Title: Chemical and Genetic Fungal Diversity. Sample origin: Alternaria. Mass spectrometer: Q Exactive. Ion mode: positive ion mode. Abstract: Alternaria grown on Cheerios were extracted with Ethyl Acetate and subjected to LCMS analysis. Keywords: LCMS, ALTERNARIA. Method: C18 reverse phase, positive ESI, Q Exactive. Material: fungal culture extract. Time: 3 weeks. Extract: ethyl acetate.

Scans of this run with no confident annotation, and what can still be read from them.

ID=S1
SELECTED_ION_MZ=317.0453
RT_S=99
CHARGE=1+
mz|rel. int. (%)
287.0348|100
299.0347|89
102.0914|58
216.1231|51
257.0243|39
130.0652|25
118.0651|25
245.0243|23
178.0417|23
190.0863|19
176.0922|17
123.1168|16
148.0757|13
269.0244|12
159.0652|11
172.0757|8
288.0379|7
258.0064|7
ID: C13H15Cl2N2O3+; most likely C13H14Cl2N2O3 as [M+H]+. No structure assigned. Confidence 0.88.
Peak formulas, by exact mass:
102.0914 C5H12NO+
118.0651 C8H8N+
123.1168 C9H15+
130.0652 C9H8N+
148.0757 C9H10NO+
172.0757 C11H10NO+
178.0417 C10H9ClN+
190.0863 C11H12NO2+
245.0243 C10H11Cl2N2O+
257.0243 C11H11Cl2N2O+
269.0244 C12H11Cl2N2O+
287.0348 C12H13Cl2N2O2+
299.0347 C13H13Cl2N2O2+

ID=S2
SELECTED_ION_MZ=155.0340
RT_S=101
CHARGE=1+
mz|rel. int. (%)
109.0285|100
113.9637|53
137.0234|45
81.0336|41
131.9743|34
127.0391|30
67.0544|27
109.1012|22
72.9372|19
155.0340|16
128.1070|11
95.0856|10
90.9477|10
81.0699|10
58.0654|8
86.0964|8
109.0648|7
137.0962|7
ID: C7H7O4+; most likely C7H6O4 as [M+H]+. No structure assigned. Confidence 0.88.
Peak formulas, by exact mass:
67.0544 C5H7+
81.0336 C5H5O+
109.0285 C6H5O2+
127.0391 C6H7O3+
137.0234 C7H5O3+
155.0340 C7H7O4+ precursor

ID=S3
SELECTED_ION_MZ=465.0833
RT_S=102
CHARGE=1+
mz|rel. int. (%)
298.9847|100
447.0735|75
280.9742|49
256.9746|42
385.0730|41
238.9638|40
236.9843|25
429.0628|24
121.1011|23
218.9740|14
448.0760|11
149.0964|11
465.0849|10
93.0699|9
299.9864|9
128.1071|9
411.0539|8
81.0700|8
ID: Mass differences fit H2O to 447.0735, 2 H2O to 429.0628. By mass alone: 149.0964 C10H13O+, 128.1071 C7H14NO+, 121.1011 C9H13+, 93.0699 C7H9+, 81.0700 C6H9+.

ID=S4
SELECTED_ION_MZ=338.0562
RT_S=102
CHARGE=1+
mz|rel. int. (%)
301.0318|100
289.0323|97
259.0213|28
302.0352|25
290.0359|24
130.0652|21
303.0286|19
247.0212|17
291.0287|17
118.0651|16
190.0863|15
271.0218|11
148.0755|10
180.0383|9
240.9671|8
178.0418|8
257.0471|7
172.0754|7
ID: Likely inorganic or metal-containing ion. This scan alone may not settle the call. Confidence 0.78.

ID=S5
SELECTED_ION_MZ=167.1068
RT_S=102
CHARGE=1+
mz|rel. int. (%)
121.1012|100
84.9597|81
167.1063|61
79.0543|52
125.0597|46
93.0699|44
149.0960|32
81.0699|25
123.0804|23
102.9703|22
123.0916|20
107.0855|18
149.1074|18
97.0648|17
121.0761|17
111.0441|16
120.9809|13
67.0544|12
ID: C10H15O2+; most likely C10H14O2 as [M+H]+. No structure assigned. Confidence 0.76.
Peak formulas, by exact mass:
67.0544 C5H7+
79.0543 C6H7+
81.0699 C6H9+
93.0699 C7H9+
97.0648 C6H9O+
107.0855 C8H11+
111.0441 C6H7O2+
121.1012 C9H13+
123.0804 C8H11O+
125.0597 C7H9O2+
149.0960 C10H13O+
167.1063 C10H15O2+ precursor
Structure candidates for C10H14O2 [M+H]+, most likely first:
Perillic acid, C=C(C)C1CC=C(C(=O)O)CC1, p=10%
myrtenic acid, CC1(C)C2CC=C(C(=O)O)C1C2, p=6%
not listed, p=84%

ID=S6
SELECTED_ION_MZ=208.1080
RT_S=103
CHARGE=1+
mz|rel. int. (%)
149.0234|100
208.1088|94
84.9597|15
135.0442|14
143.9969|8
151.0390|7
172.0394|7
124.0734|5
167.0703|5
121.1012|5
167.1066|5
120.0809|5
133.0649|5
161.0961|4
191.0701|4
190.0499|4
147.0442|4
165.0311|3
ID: Best ion formula, uncertain: C10H14N3O2+. This ion alone may not settle the call.

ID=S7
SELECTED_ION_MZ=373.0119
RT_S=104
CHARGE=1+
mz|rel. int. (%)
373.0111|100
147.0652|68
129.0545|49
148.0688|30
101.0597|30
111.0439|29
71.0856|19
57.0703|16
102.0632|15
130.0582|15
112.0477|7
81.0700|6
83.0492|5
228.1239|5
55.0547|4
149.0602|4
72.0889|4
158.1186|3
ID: Tentatively CC(=O)Nc1ccc(C(O)C(CO)NC(=O)C(Cl)Cl)cc1 (C13H16Cl2N2O4, [M+K]+). Likely class: Benzene and substituted derivatives. This ion alone may not settle the call. Confidence 0.58.
Peak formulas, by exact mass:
55.0547 C4H7+
57.0703 C4H9+
71.0856 C5H11+
81.0700 C6H9+
83.0492 C5H7O+
101.0597 C5H9O2+
111.0439 C6H7O2+
129.0545 C6H9O3+
147.0652 C6H11O4+
149.0602 C9H9O2+
373.0111 C13H16Cl2KN2O4+ precursor

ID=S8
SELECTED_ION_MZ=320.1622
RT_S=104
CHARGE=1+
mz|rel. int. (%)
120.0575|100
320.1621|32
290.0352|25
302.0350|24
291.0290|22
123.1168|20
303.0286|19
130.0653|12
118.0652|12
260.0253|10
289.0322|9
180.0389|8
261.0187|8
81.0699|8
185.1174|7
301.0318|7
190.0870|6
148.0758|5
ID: By mass alone: 130.0653 C9H8N+, 123.1168 C9H15+, 118.0652 C8H8N+, 81.0699 C6H9+.

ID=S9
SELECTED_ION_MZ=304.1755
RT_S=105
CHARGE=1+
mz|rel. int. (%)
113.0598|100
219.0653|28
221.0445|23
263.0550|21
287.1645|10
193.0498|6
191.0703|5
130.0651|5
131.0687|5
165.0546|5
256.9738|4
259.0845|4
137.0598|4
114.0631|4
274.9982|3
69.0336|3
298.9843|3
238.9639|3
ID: [M+NH4]+ of C14H22O6; a weak lead is C=C(C)C(=O)OCCOCCOCCOC(=O)C(=C)C or something close to it. Likely class: Carboxylic acids and derivatives. Confidence 0.52.
Peak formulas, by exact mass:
113.0598 C6H9O2+
137.0598 C8H9O2+
165.0546 C9H9O3+
191.0703 C11H11O3+
Structure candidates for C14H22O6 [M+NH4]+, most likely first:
C=C(C)C(=O)OCCOCCOCCOC(=O)C(=C)C, p=50%
not listed, p=50%

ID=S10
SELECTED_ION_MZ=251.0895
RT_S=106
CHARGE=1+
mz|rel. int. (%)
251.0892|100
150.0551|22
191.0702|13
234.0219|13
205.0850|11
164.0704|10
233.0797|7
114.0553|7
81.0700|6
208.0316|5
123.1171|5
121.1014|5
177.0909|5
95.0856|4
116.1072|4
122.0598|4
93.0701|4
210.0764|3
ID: Best ion formula, uncertain: C11H16NaO5+. This ion alone may not settle the call.

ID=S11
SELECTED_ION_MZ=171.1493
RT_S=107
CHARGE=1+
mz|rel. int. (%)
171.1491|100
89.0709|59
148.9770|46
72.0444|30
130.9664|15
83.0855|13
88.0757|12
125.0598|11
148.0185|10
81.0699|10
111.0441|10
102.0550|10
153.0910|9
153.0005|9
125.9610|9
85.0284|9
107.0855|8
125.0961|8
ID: C9H19N2O+; most likely C9H18N2O as [M+H]+. No structure assigned. Confidence 0.82.
Peak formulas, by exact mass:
72.0444 C3H6NO+
81.0699 C6H9+
83.0855 C6H11+
88.0757 C4H10NO+
89.0709 C3H9N2O+
107.0855 C8H11+
125.0961 C8H13O+
171.1491 C9H19N2O+ precursor

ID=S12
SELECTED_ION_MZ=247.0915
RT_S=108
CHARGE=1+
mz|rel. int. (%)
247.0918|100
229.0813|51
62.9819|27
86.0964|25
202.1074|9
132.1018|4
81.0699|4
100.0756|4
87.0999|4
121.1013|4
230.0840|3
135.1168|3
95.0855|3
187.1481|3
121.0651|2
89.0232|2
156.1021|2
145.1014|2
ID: Mass differences fit H2O to 229.0813. By mass alone: 132.1018 C6H14NO2+, 121.1013 C9H13+, 100.0756 C5H10NO+, 95.0855 C7H11+, 86.0964 C5H12N+, 81.0699 C6H9+. Possible markers: 86.0964 (leucine or isoleucine immonium).

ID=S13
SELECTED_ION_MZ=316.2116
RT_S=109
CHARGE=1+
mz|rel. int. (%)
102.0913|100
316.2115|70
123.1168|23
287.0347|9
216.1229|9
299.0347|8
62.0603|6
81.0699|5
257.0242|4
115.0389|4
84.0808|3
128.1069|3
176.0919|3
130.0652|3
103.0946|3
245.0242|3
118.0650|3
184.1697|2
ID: C16H30NO5+; most likely C16H29NO5 as [M+H]+. No structure assigned. Confidence 0.88.
Peak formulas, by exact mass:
62.0603 C2H8NO+
81.0699 C6H9+
102.0913 C5H12NO+
123.1168 C9H15+
216.1229 C10H18NO4+
316.2115 C16H30NO5+ precursor
Structure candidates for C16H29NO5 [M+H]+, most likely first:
COC(=O)CCC(=O)OCCN1C(C)(C)CC(O)CC1(C)C, p=11%
CC1(C)CC(OC(=O)CCCC(=O)O)CC(C)(C)N1CCO (in silico), p=3%
COC(=O)CCC(=O)OC1CC(C)(C)N(CCO)C(C)(C)C1 (in silico), p=3%
not listed, p=83%

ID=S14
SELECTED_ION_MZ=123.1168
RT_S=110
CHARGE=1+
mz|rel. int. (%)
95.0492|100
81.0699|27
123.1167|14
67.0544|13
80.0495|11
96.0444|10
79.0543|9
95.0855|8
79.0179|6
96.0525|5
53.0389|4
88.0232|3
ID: Ion formula C9H15+; adduct and structure open.

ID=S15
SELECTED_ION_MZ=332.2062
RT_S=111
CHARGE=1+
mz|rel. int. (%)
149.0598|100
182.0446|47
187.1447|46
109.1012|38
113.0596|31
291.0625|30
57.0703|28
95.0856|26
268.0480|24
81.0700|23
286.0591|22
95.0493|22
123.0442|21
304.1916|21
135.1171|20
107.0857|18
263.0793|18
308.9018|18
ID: Best ion formula, uncertain: C16H30NO6+. This scan alone may not settle the call. Confidence 0.72.
Peak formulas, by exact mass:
57.0703 C4H9+
81.0700 C6H9+
95.0493 C6H7O+
95.0856 C7H11+
107.0857 C8H11+
109.1012 C8H13+
113.0596 C6H9O2+
123.0442 C7H7O2+
135.1171 C10H15+
149.0598 C9H9O2+
182.0446 C8H8NO4+

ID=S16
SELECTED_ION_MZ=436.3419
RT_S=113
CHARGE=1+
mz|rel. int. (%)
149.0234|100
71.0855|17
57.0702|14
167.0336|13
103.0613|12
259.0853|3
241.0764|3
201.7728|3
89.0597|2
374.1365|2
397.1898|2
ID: C26H46NO4+; most likely C26H42O4 as [M+NH4]+. No structure assigned. Likely class: Benzene and substituted derivatives. Confidence 0.91.
Peak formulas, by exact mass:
57.0702 C4H9+
71.0855 C5H11+
149.0234 C8H5O3+
167.0336 C8H7O4+
Structure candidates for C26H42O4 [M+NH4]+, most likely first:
Dinonyl phthalate, CCCCCCCCCOC(=O)c1ccccc1C(=O)OCCCCCCCCC, p=11%
Octyl decyl phthalate, CCCCCCCCCCOC(=O)c1ccccc1C(=O)OCCCCCCCC, p=5%
1-O-heptyl 2-O-undecyl benzene-1,2-dicarboxylate, CCCCCCCCCCCOC(=O)c1ccccc1C(=O)OCCCCCCC, p=4%
bis(2-ethylheptyl) benzene-1,2-dicarboxylate, CCCCCC(CC)COC(=O)c1ccccc1C(=O)OCC(CC)CCCCC, p=3%
not listed, p=77%

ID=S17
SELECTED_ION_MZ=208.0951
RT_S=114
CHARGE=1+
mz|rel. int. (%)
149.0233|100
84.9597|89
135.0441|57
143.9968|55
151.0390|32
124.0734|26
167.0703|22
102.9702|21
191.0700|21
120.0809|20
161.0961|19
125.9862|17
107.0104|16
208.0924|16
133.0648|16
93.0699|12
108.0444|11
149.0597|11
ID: Best ion formula, uncertain: C9H15NNaO3+. This ion alone may not settle the call.

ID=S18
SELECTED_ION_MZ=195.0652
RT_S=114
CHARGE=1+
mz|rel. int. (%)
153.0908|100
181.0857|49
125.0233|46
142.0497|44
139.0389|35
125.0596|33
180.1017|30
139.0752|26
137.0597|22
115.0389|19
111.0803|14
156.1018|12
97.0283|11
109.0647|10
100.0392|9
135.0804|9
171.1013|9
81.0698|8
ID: C10H11O4+; most likely C10H10O4 as [M+H]+. No structure assigned. Some main peaks are unassigned, so the spectrum may be mixed.

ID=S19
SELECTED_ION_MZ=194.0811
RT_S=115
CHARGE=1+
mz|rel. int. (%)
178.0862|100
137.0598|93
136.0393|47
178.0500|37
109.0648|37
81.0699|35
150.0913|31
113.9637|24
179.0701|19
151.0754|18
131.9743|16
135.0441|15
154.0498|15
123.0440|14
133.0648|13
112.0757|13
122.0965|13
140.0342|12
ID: Ion formula C10H12NO3+; adduct and structure open. Confidence 0.96.
Peak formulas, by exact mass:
81.0699 C6H9+
109.0648 C7H9O+
112.0757 C6H10NO+
122.0965 C8H12N+
123.0440 C7H7O2+
133.0648 C9H9O+
135.0441 C8H7O2+
136.0393 C7H6NO2+
137.0598 C8H9O2+
140.0342 C6H6NO3+
150.0913 C9H12NO+
151.0754 C9H11O2+
154.0498 C7H8NO3+
178.0500 C9H8NO3+

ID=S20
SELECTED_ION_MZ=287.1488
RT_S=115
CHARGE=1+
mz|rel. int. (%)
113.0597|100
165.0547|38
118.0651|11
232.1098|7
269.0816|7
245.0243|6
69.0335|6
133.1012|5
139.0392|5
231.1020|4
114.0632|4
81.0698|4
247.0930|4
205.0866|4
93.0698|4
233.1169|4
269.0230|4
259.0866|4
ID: Tentatively C=C(C)C(=O)OCCOCCOCCOC(=O)C(=C)C (C14H22O6, [M+H]+). Likely class: Carboxylic acids and derivatives. Confidence 0.66.
Peak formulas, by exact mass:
69.0335 C4H5O+
113.0597 C6H9O2+
133.1012 C10H13+
139.0392 C7H7O3+
Structure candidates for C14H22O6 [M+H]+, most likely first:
C=C(C)C(=O)OCCOCCOCCOC(=O)C(=C)C, p=66%
not listed, p=34%

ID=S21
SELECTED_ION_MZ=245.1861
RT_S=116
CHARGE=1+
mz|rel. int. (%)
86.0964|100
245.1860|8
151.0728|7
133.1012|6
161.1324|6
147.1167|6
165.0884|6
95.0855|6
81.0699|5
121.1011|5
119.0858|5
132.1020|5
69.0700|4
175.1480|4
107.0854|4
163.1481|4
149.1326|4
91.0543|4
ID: Likely H-Leu-Ile-OH, CCC(C)C(NC(=O)C(N)CC(C)C)C(=O)O or a close isomer (C12H24N2O3, [M+H]+). Likely class: Carboxylic acids and derivatives. Confidence 0.81.
Peak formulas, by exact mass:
69.0700 C5H9+
81.0699 C6H9+
86.0964 C5H12N+
95.0855 C7H11+
107.0854 C8H11+
119.0858 C9H11+
121.1011 C9H13+
132.1020 C6H14NO2+
133.1012 C10H13+
147.1167 C11H15+
245.1860 C12H25N2O3+ precursor
Structure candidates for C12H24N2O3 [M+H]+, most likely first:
Leucylleucine, CC(C)CC(N)C(=O)NC(CC(C)C)C(=O)O, p=17%
H-Leu-Ile-OH, CCC(C)C(NC(=O)C(N)CC(C)C)C(=O)O, p=13%
Isoleucylisoleucine, CCC(C)C(N)C(=O)NC(C(=O)O)C(C)CC, p=4%
not listed, p=66%

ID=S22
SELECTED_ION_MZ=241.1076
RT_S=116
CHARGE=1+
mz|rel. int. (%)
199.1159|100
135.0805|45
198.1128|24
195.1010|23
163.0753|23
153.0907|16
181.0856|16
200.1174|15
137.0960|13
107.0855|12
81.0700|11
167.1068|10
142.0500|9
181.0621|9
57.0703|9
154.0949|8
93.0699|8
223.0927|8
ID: C12H17O5+; most likely C12H16O5 as [M+H]+. No structure assigned. Confidence 0.74.
Peak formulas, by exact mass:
57.0703 C4H9+
81.0700 C6H9+
93.0699 C7H9+
107.0855 C8H11+
135.0805 C9H11O+
137.0960 C9H13O+
153.0907 C9H13O2+
163.0753 C10H11O2+
167.1068 C10H15O2+
181.0856 C10H13O3+
195.1010 C11H15O3+

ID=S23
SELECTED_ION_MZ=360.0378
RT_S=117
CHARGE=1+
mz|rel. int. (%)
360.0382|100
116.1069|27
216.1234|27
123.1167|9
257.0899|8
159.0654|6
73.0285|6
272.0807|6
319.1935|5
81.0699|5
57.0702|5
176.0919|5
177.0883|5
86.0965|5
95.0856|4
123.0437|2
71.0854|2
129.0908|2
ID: By mass alone: 159.0654 C7H11O4+, 129.0908 C7H13O2+, 123.1167 C9H15+, 123.0437 C7H7O2+, 116.1069 C6H14NO+, 95.0856 C7H11+, 86.0965 C5H12N+, 81.0699 C6H9+, 73.0285 C3H5O2+, 71.0854 C5H11+, 57.0702 C4H9+. Possible markers: 86.0965 (leucine or isoleucine immonium).

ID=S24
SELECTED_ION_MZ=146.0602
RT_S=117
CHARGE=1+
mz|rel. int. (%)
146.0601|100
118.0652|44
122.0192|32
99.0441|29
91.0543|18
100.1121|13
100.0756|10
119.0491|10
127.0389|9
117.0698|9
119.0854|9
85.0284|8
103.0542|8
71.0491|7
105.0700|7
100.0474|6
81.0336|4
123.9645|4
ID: Best ion formula, uncertain: C9H8NO+.

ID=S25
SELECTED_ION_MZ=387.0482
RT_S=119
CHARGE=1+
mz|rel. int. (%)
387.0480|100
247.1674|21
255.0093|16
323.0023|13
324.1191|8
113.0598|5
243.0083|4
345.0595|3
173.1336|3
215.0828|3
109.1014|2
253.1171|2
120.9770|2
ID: By mass alone: 113.0598 C6H9O2+, 109.1014 C8H13+.
